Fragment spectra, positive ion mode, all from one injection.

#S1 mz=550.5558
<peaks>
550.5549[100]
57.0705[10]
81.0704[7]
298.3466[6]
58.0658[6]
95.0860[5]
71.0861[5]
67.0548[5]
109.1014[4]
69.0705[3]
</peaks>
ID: Ranked ion formulas (unconfirmed): C36H72NO2+, score 0.85. Under C36H72NO2+: main product ions: 298.3466 C20H44N+, 109.1014 C8H13+, 95.0860 C7H11+, 81.0704 C6H9+, 71.0861 C5H11+, 69.0705 C5H9+, 67.0548 C5H7+, 58.0658 C3H8N+, 57.0705 C4H9+. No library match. It comes off at 9.6 min.

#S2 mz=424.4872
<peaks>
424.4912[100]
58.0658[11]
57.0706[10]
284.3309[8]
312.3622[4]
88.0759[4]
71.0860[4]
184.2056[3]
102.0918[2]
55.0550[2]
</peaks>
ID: Tentative composition C29H62N+. Likely class: Organonitrogen compounds. (p = 0.84). It comes off at 9.0 min.
Chance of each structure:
  didecyl-methyl-octylazanium, CCCCCCCCCC[N+](C)(CCCCCCCC)CCCCCCCCCC as [M]+ 0.30
  N,N-dimethylheptacosan-1-amine, CCCCCCCCCCCCCCCCCCCCCCCCCCCN(C)C as [M+H]+ 0.08
  other 0.62
Fragment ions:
  55.0550 = C4H7+
  57.0706 = C4H9+
  58.0658 = C3H8N+
  71.0860 = C5H11+
  184.2056 = C12H26N+
  284.3309 = C19H42N+
  312.3622 = C21H46N+
  424.4912 = C29H62N+ (precursor)

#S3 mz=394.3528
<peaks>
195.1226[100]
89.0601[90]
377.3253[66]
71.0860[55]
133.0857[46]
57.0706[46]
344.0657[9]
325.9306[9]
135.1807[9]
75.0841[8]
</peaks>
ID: Neutral losses: NH3 to 377.3253. Low-mass fragments fit 89.0601 C4H9O2+, 71.0860 C5H11+, 57.0706 C4H9+. Formula: undetermined. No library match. It comes off at 7.4 min.

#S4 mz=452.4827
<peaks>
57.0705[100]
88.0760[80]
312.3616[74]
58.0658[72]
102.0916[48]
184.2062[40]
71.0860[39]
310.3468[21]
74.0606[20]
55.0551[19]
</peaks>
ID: Ranked ion formulas (unconfirmed): C30H62NO+, score 0.84. If right, neutral C30H61NO, [M+H]+. Under C30H62NO+: fragments: 312.3616 C21H46N+, 310.3468 C21H44N+, 184.2062 C12H26N+, 102.0916 C5H12NO+, 88.0760 C4H10NO+, 74.0606 C3H8NO+, 71.0860 C5H11+, 58.0658 C3H8N+, 57.0705 C4H9+, 55.0551 C4H7+. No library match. It comes off at 11.2 min.

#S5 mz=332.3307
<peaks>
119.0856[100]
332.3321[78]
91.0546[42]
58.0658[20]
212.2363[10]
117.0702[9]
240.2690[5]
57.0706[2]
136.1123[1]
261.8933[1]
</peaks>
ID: Tentative composition C23H42N+. (p = 0.79). It comes off at 6.7 min.
Chance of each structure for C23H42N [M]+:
  dodecyl-[(4-ethylphenyl)methyl]-dimethylazanium, CCCCCCCCCCCC[N+](C)(C)Cc1ccc(CC)cc1 0.27
  Benzyl-dimethyl-tetradecylammonium, CCCCCCCCCCCCCC[N+](C)(C)Cc1ccccc1 0.08
  dodecyl-dimethyl-(1-phenylpropan-2-yl)azanium, CCCCCCCCCCCC[N+](C)(C)C(C)Cc1ccccc1 0.06
  other 0.59
Fragment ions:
  58.0658 = C3H8N+
  91.0546 = C7H7+
  117.0702 = C9H9+
  119.0856 = C9H11+
  212.2363 = C14H30N+
  240.2690 = C16H34N+
  332.3321 = C23H42N+ (precursor)

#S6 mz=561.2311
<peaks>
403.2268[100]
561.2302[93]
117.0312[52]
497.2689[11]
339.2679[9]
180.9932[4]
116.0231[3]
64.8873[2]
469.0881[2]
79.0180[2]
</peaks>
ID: Likely formula C28H42O6S2 ([M+Na]+, ion C28H42NaO6S2+). (p = 0.74). It comes off at 8.5 min.
Chance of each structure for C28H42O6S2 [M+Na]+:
  CCCCCCCCCCCCCCCC(S(=O)(=O)Oc1ccccc1)S(=O)(=O)Oc1ccccc1 (in silico) 0.18
  other 0.82
Fragment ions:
  117.0312 = C6H6NaO+
  497.2689 = C28H42NaO4S+
  561.2302 = C28H42NaO6S2+ (precursor)

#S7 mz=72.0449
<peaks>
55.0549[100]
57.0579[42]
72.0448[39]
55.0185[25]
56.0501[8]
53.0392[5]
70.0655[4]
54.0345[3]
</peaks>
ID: Ion formula C3H6NO+; adduct and structure open. Possibly formed in the source. It comes off at 11.9 min.

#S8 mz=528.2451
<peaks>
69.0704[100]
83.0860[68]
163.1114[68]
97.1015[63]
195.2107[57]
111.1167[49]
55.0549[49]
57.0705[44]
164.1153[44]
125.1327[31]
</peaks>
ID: Tentative composition C26H42NO6S2+. (p = 0.51). It comes off at 8.1 min.
Fragment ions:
  55.0549 = C4H7+
  57.0705 = C4H9+
  69.0704 = C5H9+
  83.0860 = C6H11+
  97.1015 = C7H13+
  111.1167 = C8H15+
  125.1327 = C9H17+
  163.1114 = C11H15O+
  195.2107 = C14H27+

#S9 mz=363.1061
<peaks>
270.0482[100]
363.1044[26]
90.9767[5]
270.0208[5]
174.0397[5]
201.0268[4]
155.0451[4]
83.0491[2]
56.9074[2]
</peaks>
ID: [M+Na]+ of C17H16N4O4, probably alpha-(o-Nitro-p-tolylazo)acetoacetanilide, CC(=O)C(=NNc1ccc(C)cc1[N+](=O)[O-])C(=O)Nc1ccccc1. This ion alone may not settle the call. (p = 0.73). It comes off at 7.1 min.
Fragment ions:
  201.0268 = C8H6N2NaO3+
  270.0482 = C11H9N3NaO4+
  363.1044 = C17H16N4NaO4+ (precursor)

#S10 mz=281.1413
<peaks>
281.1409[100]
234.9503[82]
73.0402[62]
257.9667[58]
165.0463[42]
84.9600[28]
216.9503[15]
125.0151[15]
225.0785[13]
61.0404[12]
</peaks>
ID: Neutral losses: C4H8 to 225.0785. Low-mass fragments fit 73.0402 C2H5N2O+. Formula: undetermined. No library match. It comes off at 4.5 min.

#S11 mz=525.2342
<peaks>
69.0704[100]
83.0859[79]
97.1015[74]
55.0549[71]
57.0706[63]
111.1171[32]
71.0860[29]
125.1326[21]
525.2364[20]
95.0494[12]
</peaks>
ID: Low-mass fragments fit 125.1326 C9H17+, 111.1171 C8H15+, 97.1015 C7H13+, 83.0859 C6H11+, 71.0860 C5H11+, 69.0704 C5H9+, 57.0706 C4H9+, 55.0549 C4H7+. Formula: undetermined. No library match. It comes off at 8.4 min.

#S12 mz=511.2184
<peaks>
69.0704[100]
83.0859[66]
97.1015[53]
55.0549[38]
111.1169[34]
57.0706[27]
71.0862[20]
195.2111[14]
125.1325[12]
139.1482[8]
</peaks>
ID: Low-mass fragments fit 139.1482 C10H19+, 125.1325 C9H17+, 111.1169 C8H15+, 97.1015 C7H13+, 83.0859 C6H11+, 71.0862 C5H11+, 69.0704 C5H9+, 57.0706 C4H9+, 55.0549 C4H7+. Ranked ion formulas (unconfirmed): C25H35O11+, score 0.47. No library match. It comes off at 8.1 min.

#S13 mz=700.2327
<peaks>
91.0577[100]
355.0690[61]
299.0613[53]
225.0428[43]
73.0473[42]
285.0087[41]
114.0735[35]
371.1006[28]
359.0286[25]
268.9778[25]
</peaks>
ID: Reads as siloxane background ion. (p = 0.95). It comes off at 10.5 min.

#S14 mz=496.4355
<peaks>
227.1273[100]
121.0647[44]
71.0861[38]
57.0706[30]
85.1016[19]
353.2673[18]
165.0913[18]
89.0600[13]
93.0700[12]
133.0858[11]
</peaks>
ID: Low-mass fragments fit 93.0700 C7H9+, 89.0600 C4H9O2+, 85.1016 C6H13+, 71.0861 C5H11+, 57.0706 C4H9+. Formula: undetermined. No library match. It comes off at 9.4 min.

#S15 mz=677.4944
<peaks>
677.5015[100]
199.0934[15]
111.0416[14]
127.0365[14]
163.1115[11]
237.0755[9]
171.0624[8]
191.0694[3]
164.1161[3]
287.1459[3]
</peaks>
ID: Formula: undetermined. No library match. It comes off at 9.5 min.

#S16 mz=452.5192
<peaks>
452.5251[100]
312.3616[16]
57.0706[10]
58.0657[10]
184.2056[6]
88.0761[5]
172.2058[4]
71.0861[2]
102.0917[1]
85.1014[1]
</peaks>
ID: Ranked ion formulas (unconfirmed): C31H66N+, score 0.64. If right, neutral C31H65N, [M+H]+. Under C31H66N+: fragment formulas: 312.3616 C21H46N+, 184.2056 C12H26N+, 172.2058 C11H26N+, 85.1014 C6H13+, 71.0861 C5H11+, 58.0657 C3H8N+, 57.0706 C4H9+. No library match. It comes off at 11.4 min.

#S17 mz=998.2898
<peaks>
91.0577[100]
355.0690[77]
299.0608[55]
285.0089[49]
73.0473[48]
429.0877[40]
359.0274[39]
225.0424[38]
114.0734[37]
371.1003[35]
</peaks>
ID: Reads as siloxane background ion. (p = 0.95). It comes off at 11.2 min.

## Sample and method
Instrument: Q Exactive Plus
Preparation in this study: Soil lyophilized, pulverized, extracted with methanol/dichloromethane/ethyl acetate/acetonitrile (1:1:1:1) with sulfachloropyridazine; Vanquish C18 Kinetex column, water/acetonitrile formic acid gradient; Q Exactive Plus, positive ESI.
Material: backyard soil
Method: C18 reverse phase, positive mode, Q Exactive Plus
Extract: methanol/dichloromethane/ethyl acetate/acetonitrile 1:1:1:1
Setting: city: Ladera Ranch
State: CA
Title: Universtiy of Oklahoma USA soils 2019
Tags: soil, citizen science
Accession: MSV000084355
